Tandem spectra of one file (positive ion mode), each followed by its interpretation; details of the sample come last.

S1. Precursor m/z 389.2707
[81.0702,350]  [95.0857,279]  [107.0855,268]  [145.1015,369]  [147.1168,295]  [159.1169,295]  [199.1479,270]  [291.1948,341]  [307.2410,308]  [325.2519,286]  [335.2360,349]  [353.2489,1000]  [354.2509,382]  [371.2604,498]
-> Ion formula probably C24H37O4+. Likely class: Steroids and steroid derivatives. Eluted at 3.6 min.
Peak assignments: 371.2604: C24H35O3+ loss of H2O | 353.2489: C24H33O2+ loss of 2 H2O | 335.2360: C24H31O+ loss of 3 H2O | 325.2519: C23H33O+ loss of CH2O2 + H2O | 307.2410: C23H31+ loss of CH6O4 | 291.1948: C18H27O3+ loss of C6H10O | 199.1479: C15H19+ | 159.1169: C12H15+ | 147.1168: C11H15+ | 145.1015: C11H13+ | 107.0855: C8H11+ | 95.0857: C7H11+ | 81.0702: C6H9+

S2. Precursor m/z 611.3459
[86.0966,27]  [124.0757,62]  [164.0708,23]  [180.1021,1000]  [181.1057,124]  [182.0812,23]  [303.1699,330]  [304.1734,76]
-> Ion formula probably C33H47N4O7+. Likely class: Tetrapyrroles and derivatives. Eluted at 3.6 min.
Peak assignments: 303.1699: C17H23N2O3+ | 180.1021: C10H14NO2+ | 124.0757: C7H10NO+

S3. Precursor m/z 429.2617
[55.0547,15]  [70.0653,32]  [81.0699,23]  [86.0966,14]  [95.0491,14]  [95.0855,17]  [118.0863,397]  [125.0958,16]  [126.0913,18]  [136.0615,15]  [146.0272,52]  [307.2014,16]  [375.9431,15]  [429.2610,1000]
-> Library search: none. No formula scored well. Low-mass fragments fit 118.0863 C5H12NO2+, 81.0699 C6H9+, 70.0653 C4H8N+. Eluted at 3.6 min.

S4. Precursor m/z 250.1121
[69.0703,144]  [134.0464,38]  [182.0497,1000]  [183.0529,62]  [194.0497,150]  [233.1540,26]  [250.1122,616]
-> [M+H]+ of C11H15N5S; best candidate, uncertain: N-(3-methylbut-2-enyl)-2-methylsulfanyl-7H-purin-6-amine, CSc1nc(NCC=C(C)C)c2[nH]cnc2n1. Eluted at 3.6 min.
Possible structures for C11H15N5S [M+H]+ (probability): 0.62 N-(3-methylbut-2-enyl)-2-methylsulfanyl-7H-purin-6-amine, CSc1nc(NCC=C(C)C)c2[nH]cnc2n1 | 0.38 something else
Peak assignments: 250.1122: precursor | 194.0497: C7H8N5S+ loss of C4H8 | 182.0497: C6H8N5S+ loss of C5H8 | 69.0703: C5H9+

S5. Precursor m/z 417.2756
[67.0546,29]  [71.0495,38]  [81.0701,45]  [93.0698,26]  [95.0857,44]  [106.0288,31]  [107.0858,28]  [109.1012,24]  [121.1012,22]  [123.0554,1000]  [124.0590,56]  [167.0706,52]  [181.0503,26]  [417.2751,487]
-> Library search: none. Ranked ion formulas (unconfirmed): C24H37N2O4+, score 0.39. Low-mass fragments fit 123.0554 C6H7N2O+. Eluted at 3.6 min.

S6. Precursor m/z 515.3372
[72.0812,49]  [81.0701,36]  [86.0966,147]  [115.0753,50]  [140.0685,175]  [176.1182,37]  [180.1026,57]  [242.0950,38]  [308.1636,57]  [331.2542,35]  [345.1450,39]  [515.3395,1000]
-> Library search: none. No formula scored well. Low-mass fragments fit 86.0966 C5H12N+, 81.0701 C6H9+, 72.0812 C4H10N+. Eluted at 3.6 min.

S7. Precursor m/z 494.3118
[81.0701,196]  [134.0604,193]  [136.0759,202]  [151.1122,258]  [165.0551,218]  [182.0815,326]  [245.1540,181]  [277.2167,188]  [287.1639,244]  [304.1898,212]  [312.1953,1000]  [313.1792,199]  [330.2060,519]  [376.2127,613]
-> C27H44NO7+; most likely C27H43NO7 as [M+H]+. No structure assigned. Eluted at 3.6 min.
Peak assignments: 376.2127: C21H30NO5+ | 330.2060: C20H28NO3+ | 304.1898: C18H26NO3+ | 287.1639: C18H23O3+ | 277.2167: C18H29O2+ | 245.1540: C16H21O2+ | 182.0815: C9H12NO3+ | 165.0551: C9H9O3+ | 151.1122: C10H15O+ | 136.0759: C8H10NO+ | 134.0604: C8H8NO+ | 81.0701: C6H9+

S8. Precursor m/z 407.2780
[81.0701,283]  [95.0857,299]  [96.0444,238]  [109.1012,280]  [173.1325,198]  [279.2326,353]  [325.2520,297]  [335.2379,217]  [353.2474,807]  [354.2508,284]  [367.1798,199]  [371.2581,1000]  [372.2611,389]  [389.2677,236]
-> C24H39O5+; most likely C24H38O5 as [M+H]+. No structure assigned. Likely class: Steroids and steroid derivatives. Eluted at 3.6 min.
Possible structures for C24H38O5 [M+H]+ (probability): 0.17 7-Ketodeoxycholic acid, CC(CCC(=O)O)C1CCC2C3C(=O)CC4CC(O)CCC4(C)C3CC(O)C12C | 0.09 3alpha,12beta-Dihydroxy-11-oxo-5beta-cholan-24-oic Acid, CC(CCC(=O)O)C1CCC2C3CCC4CC(O)CCC4(C)C3C(=O)C(O)C12C | 0.06 3alpha,9alpha-Dihydroxy-11-oxo-5beta-cholan-24-oic Acid, CC(CCC(=O)O)C1CCC2C3CCC4CC(O)CCC4(C)C3(O)C(=O)CC12C | 0.03 CC(CCC(=O)O)C1CCC2C(CC=O)C(C3(C)CCC(O)CC3=O)CCC12C | 0.03 CC(CCC(=O)O)C1CCC2C3C(O)C(=O)C4CC(O)CCC4(C)C3CCC12C | 0.62 something else
Peak assignments: 389.2677: C24H37O4+ loss of H2O | 371.2581: C24H35O3+ loss of 2 H2O | 353.2474: C24H33O2+ loss of 3 H2O | 335.2379: C24H31O+ loss of H8O4 | 325.2520: C23H33O+ loss of CH6O4 | 279.2326: C18H31O2+ | 173.1325: C13H17+ | 109.1012: C8H13+ | 95.0857: C7H11+ | 81.0701: C6H9+

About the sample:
Organism or sample type: Mus musculus
Instrument: Q Exactive
Sample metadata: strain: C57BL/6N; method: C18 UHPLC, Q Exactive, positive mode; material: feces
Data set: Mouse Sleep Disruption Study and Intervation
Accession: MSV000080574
